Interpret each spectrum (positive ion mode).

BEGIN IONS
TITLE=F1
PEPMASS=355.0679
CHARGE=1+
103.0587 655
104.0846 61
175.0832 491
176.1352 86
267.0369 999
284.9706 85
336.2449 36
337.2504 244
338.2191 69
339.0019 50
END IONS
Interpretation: Likely siloxane background ion. This scan alone may not settle the call. tR 2220 s.

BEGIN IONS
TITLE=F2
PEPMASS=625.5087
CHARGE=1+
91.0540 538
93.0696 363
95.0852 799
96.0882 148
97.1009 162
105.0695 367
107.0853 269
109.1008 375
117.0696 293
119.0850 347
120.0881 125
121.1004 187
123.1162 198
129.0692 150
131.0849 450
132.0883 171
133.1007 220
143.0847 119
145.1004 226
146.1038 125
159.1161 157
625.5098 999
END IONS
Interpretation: By mass alone: 159.1161 C12H15+, 145.1004 C11H13+, 143.0847 C11H11+, 133.1007 C10H13+, 131.0849 C10H11+, 129.0692 C10H9+, 123.1162 C9H15+, 121.1004 C9H13+, 119.0850 C9H11+, 117.0696 C9H9+, 109.1008 C8H13+, 107.0853 C8H11+, 105.0695 C8H9+, 97.1009 C7H13+, 95.0852 C7H11+, 93.0696 C7H9+, 91.0540 C7H7+. No confident formula. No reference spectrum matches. tR 2227 s.

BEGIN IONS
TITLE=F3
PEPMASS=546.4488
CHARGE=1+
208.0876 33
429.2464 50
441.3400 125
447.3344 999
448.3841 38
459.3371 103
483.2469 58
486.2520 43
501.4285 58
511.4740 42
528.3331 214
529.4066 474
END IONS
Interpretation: Tentative composition C34H60NO4+. This scan alone may not settle the call. tR 2229 s.
Assigned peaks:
m/z 501.4285 C33H57O3+ loss of CH3NO
m/z 447.3344 C27H45NO4+•

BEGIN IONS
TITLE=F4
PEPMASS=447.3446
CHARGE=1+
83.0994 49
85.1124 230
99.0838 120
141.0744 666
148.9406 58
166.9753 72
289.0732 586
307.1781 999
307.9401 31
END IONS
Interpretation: Tentative composition C28H47O4+. This scan alone may not settle the call. Much of the strong signal is not assigned to this ion. tR 2234 s.

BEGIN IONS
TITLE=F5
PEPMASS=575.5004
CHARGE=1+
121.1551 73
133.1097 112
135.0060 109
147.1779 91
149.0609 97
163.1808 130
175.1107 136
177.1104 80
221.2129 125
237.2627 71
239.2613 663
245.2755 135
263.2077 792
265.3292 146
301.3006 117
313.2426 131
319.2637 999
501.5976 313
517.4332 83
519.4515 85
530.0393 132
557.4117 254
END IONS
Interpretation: The ion is C37H67O4+. This scan alone may not settle the call. Much of the strong signal is not assigned to this ion. tR 2238 s.

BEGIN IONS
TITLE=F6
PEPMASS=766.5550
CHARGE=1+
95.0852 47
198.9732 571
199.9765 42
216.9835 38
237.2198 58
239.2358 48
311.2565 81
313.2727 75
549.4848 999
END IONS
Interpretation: Tentative composition C40H81NO10P+. tR 2245 s.
Assigned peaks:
m/z 549.4848 C35H65O4+
m/z 313.2727 C19H37O3+
m/z 311.2565 C19H35O3+
m/z 239.2358 C16H31O+
m/z 237.2198 C16H29O+
m/z 95.0852 C7H11+

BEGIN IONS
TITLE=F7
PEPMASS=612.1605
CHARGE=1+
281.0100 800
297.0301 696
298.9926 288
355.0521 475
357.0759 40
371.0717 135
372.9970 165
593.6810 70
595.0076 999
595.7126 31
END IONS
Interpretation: Likely siloxane background ion. This scan alone may not settle the call. tR 2248 s.

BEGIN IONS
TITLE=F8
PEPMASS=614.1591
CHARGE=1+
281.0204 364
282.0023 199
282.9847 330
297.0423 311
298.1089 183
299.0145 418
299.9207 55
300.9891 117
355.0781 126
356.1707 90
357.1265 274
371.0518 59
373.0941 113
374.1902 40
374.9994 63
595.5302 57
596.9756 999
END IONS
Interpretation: Likely siloxane background ion. This scan alone may not settle the call. tR 2248 s.

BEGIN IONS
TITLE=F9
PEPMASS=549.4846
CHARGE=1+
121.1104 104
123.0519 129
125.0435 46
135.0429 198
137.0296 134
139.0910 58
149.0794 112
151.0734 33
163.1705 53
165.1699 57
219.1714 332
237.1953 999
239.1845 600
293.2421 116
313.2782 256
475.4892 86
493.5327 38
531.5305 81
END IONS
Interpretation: The ion is C35H65O4+. This scan alone may not settle the call. Much of the strong signal is not assigned to this ion. tR 2267 s.

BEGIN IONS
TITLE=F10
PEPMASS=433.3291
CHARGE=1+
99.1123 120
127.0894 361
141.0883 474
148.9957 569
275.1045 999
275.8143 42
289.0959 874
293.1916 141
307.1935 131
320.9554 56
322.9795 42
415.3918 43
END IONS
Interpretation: Tentative composition C27H45O4+. This ion alone may not settle the call. Much of the strong signal is not assigned to this ion. tR 2267 s.

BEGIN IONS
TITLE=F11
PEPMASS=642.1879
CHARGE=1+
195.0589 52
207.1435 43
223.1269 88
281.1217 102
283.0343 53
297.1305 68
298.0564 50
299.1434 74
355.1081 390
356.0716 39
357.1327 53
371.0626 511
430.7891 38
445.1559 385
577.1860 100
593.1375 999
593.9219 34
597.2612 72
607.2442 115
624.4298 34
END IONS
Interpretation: [M+Na]+ of C29H37N3O8S2, probably vemtoberant, CCn1cc(S(=O)(=O)N2CCC3(CC2)CC(NCC(O)COc2cccc(S(C)(=O)=O)c2)CO3)c(=O)c2ccccc21. tR 2268 s.
Ranked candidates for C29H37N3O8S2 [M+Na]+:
vemtoberant, CCn1cc(S(=O)(=O)N2CCC3(CC2)CC(NCC(O)COc2cccc(S(C)(=O)=O)c2)CO3)c(=O)c2ccccc21 (0.73)
not listed (0.27)
Assigned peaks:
m/z 223.1269 C8H19N2O5+
m/z 195.0589 C9H11N2OS+

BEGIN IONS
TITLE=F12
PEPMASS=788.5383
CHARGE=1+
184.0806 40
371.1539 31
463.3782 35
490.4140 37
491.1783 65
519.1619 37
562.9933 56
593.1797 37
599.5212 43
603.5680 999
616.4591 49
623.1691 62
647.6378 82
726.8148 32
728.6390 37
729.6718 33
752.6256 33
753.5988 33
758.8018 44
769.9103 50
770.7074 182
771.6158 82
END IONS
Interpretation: Tentative composition C42H79NO10P+. tR 2269 s.
Assigned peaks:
m/z 603.5680 C40H75O3+
m/z 599.5212 C36H71O6+
m/z 184.0806 C5H14NO6+

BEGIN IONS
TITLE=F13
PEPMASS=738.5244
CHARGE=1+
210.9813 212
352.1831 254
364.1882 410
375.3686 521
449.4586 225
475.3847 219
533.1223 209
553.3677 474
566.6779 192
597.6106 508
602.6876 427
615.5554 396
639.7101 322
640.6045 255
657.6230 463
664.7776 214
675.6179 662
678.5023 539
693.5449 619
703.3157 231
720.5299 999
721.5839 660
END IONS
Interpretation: Tentative composition C38H77NO10P+. Much of the strong signal is not assigned to this ion. tR 2274 s.

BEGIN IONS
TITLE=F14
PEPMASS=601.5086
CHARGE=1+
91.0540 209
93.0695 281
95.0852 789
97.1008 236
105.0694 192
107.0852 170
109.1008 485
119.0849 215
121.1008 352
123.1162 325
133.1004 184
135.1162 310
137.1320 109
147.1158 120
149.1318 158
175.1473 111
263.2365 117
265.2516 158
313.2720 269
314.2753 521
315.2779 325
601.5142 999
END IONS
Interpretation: By mass alone: 149.1318 C11H17+, 147.1158 C11H15+, 137.1320 C10H17+, 135.1162 C10H15+, 133.1004 C10H13+, 123.1162 C9H15+, 121.1008 C9H13+, 119.0849 C9H11+, 109.1008 C8H13+, 107.0852 C8H11+, 105.0694 C8H9+, 97.1008 C7H13+, 95.0852 C7H11+, 93.0695 C7H9+, 91.0540 C7H7+. No confident formula. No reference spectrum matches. tR 2276 s.

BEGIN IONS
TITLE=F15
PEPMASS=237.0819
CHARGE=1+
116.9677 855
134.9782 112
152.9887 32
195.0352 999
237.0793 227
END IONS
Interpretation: Reads as calcium adduct ion (CaC8H21O3S+). tR 2282 s.

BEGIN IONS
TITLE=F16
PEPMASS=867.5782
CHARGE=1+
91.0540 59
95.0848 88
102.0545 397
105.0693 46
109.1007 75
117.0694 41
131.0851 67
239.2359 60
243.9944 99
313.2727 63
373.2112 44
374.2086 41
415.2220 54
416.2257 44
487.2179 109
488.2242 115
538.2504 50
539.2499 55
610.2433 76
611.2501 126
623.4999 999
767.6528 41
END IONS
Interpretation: Probably PS 41:6, C47H80NO10P, as [M+NH4]+. tR 2297 s.
Assigned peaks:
m/z 539.2499 C26H40N2O8P+
m/z 488.2242 C22H37N2O8P+•
m/z 487.2179 C22H36N2O8P+
m/z 313.2727 C19H37O3+
m/z 239.2359 C16H31O+
m/z 131.0851 C10H11+
m/z 117.0694 C9H9+
m/z 109.1007 C8H13+
m/z 105.0693 C8H9+
m/z 102.0545 C4H8NO2+
m/z 95.0848 C7H11+
m/z 91.0540 C7H7+

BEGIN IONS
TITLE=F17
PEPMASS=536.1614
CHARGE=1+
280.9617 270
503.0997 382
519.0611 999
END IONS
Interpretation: Likely siloxane background ion. This scan alone may not settle the call. tR 2299 s.

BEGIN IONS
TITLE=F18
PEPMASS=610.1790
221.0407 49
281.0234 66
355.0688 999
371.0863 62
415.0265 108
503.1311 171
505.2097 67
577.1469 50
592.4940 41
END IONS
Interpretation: Likely siloxane background ion. tR 2300 s.

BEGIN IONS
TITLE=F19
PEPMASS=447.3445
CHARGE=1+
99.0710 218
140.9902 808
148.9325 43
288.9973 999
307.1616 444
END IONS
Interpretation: Tentative composition C28H47O4+. Much of the strong signal is not assigned to this ion. tR 2303 s.

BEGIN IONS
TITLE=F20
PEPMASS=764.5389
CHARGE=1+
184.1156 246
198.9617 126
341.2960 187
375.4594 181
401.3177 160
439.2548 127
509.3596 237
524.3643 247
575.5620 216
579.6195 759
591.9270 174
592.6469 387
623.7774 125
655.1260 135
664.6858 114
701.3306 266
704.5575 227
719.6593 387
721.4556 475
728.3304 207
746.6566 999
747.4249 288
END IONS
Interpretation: Tentative composition C40H79NO10P+. Much of the strong signal is not assigned to this ion. tR 2305 s.

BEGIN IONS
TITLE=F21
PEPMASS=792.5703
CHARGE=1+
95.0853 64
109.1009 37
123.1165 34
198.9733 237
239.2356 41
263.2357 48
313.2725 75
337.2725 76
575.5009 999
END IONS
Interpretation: Tentative composition C42H83NO10P+. tR 2306 s.
Assigned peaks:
m/z 575.5009 C37H67O4+
m/z 337.2725 C21H37O3+
m/z 313.2725 C19H37O3+
m/z 263.2357 C18H31O+
m/z 239.2356 C16H31O+
m/z 95.0853 C7H11+

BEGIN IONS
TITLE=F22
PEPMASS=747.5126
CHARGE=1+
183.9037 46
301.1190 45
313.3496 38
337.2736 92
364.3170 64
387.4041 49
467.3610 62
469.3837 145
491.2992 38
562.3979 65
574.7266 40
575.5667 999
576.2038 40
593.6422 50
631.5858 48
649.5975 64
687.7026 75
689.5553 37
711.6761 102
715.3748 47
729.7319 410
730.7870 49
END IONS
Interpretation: Tentative composition C40H76O10P+. tR 2308 s.
Assigned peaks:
m/z 467.3610 C28H52O3P+
m/z 337.2736 C21H37O3+
m/z 301.1190 C14H22O5P+

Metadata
Sample origin: Mus musculus
Mass spectrometer: LTQ Orbitrap Velos Pro
Time: 2 days
Method: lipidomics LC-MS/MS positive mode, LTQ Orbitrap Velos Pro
Material: lung
Study: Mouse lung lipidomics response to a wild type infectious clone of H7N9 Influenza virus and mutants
Keywords: omics, lipidomics, H7N9
MassIVE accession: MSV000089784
